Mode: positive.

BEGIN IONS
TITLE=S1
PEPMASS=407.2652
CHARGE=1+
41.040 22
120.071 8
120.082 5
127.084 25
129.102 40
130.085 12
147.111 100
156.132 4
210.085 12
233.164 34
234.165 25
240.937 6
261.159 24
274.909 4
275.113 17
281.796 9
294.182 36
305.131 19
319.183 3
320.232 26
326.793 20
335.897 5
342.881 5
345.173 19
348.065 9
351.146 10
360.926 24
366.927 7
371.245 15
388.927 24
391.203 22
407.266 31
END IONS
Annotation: Tentative composition C21H35N4O4+. RT = 331 s.
Candidates for C21H34N4O4 [M+H]+, with the chance of each: FIK, CCC(C)C(NC(=O)C(N)Cc1ccccc1)C(=O)NC(CCCCN)C(=O)O, p=29% | isoleucylphenylalanyllysine, CCC(C)C(N)C(=O)NC(Cc1ccccc1)C(=O)NC(CCCCN)C(=O)O, p=11% | leucylphenylalanyllysine, CC(C)CC(N)C(=O)NC(Cc1ccccc1)C(=O)NC(CCCCN)C(=O)O, p=6% | phenylalanylleucyllysine, CC(C)CC(NC(=O)C(N)Cc1ccccc1)C(=O)NC(CCCCN)C(=O)O, p=6% | something else, p=48%
Assigned peaks: m/z 407.266 C21H35N4O4+ precursor | m/z 320.232 C18H30N3O2+ (C3H5NO2 lost) | m/z 275.113 C15H17NO4+• | m/z 261.159 C15H21N2O2+ | m/z 233.164 C14H21N2O+ | m/z 210.085 C9H12N3O3+ | m/z 147.111 C6H15N2O2+ | m/z 130.085 C6H12NO2+ | m/z 129.102 C6H13N2O+

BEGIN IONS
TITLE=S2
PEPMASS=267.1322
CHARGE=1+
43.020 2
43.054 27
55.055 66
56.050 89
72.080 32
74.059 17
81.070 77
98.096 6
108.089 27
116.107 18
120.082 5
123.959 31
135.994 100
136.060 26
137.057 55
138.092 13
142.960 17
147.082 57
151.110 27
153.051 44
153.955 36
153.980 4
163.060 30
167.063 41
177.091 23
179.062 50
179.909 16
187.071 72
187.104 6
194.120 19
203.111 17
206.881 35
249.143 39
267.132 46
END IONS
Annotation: Tentative composition C11H20N2NaO4+. Another ion of the same compound would help confirm this. RT = 333 s.
Assigned peaks: m/z 267.132 C11H20N2NaO4+ precursor | m/z 187.104 C6H16N2NaO3+ (C5H4O lost) | m/z 177.091 C11H13O2+ (H7N2NaO2 lost) | m/z 153.051 C6H10NaO3+ | m/z 151.110 C10H15O+ | m/z 137.057 C6H10NaO2+ | m/z 136.060 C4H10NO4+ | m/z 116.107 C6H14NO+ | m/z 98.096 C6H12N+ | m/z 81.070 C6H9+ | m/z 74.059 C3H8NO+ | m/z 72.080 C4H10N+ | m/z 56.050 C3H6N+ | m/z 55.055 C4H7+ | m/z 43.054 C3H7+

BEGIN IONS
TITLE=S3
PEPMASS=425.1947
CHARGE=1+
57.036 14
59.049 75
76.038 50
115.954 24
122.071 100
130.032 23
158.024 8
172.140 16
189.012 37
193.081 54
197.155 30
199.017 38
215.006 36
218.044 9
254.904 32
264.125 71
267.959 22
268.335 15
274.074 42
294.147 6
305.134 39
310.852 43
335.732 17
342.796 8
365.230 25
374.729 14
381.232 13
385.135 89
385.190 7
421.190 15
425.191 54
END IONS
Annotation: Low-mass fragments fit 76.038 C2H6NO2+, 59.049 C3H7O+. No confident formula. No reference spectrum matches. RT = 334 s

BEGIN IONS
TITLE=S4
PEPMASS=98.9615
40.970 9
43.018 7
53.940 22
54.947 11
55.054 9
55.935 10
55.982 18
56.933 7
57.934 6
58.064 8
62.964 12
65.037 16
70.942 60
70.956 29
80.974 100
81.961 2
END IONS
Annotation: Reads as inorganic or metal-containing ion. RT = 335 s

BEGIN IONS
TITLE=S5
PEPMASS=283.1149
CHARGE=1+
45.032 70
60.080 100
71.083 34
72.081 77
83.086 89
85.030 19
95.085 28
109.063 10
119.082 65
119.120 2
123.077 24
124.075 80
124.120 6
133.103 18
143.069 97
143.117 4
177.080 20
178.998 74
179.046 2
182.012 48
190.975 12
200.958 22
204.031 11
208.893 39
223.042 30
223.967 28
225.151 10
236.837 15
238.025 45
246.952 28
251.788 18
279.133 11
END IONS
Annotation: Low-mass fragments fit 95.085 C7H11+, 83.086 C6H11+, 72.081 C4H10N+, 60.080 C3H10N+, 45.032 C2H5O+. No confident formula. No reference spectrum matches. RT = 336 s

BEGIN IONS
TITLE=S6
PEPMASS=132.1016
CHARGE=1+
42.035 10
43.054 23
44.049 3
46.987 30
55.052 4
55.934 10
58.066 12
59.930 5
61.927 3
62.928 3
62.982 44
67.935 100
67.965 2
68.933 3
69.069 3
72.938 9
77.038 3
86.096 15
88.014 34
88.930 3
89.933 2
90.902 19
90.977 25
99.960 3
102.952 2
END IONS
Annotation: Tentative composition C6H14NO2+. The call may need more than this one scan. Some main peaks are unassigned, so the spectrum may be mixed. RT = 337 s

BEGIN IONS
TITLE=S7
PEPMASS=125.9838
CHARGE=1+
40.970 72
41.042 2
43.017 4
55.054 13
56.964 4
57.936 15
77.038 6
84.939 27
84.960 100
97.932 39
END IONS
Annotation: Reads as inorganic or metal-containing ion. RT = 338 s

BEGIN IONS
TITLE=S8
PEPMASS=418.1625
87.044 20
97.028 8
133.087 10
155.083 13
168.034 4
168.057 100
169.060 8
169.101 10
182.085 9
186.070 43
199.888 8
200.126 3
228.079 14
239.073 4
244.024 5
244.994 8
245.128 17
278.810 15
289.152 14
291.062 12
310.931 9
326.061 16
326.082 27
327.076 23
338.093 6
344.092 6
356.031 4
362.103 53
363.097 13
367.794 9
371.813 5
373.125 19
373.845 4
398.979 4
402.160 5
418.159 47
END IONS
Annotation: [M+H]+ of C19H28ClNO7; a weak lead is CC(NC(C)(C)C)C(OC1OC(C(=O)O)C(O)C(O)C1O)c1cccc(Cl)c1 or something close to it. RT = 339 s

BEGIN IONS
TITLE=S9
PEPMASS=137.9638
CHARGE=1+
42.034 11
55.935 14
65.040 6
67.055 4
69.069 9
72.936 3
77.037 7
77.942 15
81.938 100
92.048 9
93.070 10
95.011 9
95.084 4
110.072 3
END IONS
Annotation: Reads as inorganic or metal-containing ion. RT = 340 s

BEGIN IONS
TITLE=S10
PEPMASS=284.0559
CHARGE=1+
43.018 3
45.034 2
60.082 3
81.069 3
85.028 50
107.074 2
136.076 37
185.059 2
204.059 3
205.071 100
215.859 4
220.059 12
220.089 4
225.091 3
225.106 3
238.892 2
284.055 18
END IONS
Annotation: [M+H]+ of C10H12F3NO3S; best candidate, uncertain: Cc1c(OCC(F)(F)F)ccnc1CS(C)(=O)=O. Class: Pyridines and derivatives. RT = 343 s.
Candidates for C10H12F3NO3S [M+H]+, with the chance of each: Cc1c(OCC(F)(F)F)ccnc1CS(C)(=O)=O, p=53% | Cc1c(OCC(F)(F)F)ccnc1CS(=O)CO, p=8% | something else, p=39%
Assigned peaks: m/z 284.055 C10H13F3NO3S+ precursor | m/z 85.028 C4H5O2+

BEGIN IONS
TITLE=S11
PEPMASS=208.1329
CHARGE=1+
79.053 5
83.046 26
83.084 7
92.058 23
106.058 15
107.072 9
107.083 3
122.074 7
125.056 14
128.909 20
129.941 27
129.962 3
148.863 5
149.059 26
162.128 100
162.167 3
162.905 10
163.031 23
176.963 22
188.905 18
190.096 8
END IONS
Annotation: The ion is C12H18NO2+. Some main peaks are unassigned, so the spectrum may be mixed. RT = 344 s

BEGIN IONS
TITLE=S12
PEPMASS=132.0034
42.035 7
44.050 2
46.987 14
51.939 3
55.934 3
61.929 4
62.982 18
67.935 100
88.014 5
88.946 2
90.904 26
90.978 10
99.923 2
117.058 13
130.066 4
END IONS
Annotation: Reads as inorganic or metal-containing ion. RT = 345 s

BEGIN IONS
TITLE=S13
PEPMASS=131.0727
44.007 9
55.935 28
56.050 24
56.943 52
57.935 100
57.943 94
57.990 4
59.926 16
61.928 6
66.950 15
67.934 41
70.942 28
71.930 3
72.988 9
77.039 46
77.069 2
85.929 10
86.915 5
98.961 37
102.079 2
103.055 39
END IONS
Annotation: Low-mass fragments fit 77.039 C6H5+, 56.050 C3H6N+. No confident formula. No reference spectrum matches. RT = 347 s

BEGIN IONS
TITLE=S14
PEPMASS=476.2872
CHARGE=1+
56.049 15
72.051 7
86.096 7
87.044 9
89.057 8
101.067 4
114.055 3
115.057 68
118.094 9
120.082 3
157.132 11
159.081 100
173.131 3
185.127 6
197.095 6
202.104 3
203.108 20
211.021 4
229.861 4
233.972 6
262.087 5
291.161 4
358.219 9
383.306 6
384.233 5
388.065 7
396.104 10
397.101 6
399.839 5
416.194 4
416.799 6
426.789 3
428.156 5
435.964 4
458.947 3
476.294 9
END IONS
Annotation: Low-mass fragments fit 87.044 C4H7O2+, 86.096 C5H12N+, 56.049 C3H6N+. No confident formula. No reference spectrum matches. RT = 347 s

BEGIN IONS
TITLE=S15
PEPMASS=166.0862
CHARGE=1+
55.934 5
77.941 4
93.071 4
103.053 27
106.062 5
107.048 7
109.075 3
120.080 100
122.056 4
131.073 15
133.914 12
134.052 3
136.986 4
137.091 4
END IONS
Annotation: Likely formula C9H11NO2 ([M+H]+, ion C9H12NO2+). A better scan would help confirm this. RT = 349 s.
Candidates for C9H11NO2 [M+H]+, with the chance of each: Phenylalanine, NC(Cc1ccccc1)C(=O)O, p=35% | something else, p=65%
Assigned peaks: m/z 131.073 C9H9N+• | m/z 120.080 C8H10N+ (CH2O2 lost) | m/z 107.048 C7H7O+ (C2H5NO lost) | m/z 103.053 C8H7+ (CH5NO2 lost)

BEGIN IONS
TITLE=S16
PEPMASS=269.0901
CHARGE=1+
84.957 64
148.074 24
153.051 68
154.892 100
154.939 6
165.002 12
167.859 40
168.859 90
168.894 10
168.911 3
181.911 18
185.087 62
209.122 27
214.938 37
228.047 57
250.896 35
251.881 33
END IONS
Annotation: Tentative composition C13H14N2NaO3+. Another ion of the same compound would help confirm this. Some main peaks are unassigned, so the spectrum may be mixed. RT = 351 s

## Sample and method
Source: Homo sapiens
MS platform: 6545 Q-TOF LC/MS
Sample: dose: 5 uL injection; method: reversed-phase LC
Study: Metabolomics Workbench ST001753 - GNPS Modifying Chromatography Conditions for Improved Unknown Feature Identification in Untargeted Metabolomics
Keywords: GNPS
